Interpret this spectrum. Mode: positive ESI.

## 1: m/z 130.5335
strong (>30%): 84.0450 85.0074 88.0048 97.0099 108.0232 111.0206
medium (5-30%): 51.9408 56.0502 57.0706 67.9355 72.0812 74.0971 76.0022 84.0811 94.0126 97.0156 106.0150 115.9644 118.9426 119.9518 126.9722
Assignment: No formula scored well. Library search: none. It comes off at 13.6 min.

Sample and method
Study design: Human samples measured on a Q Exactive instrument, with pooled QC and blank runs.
Method: Q Exactive
Run type: blank
Dataset: data grenoble-08-06-2020-blabla
Accession: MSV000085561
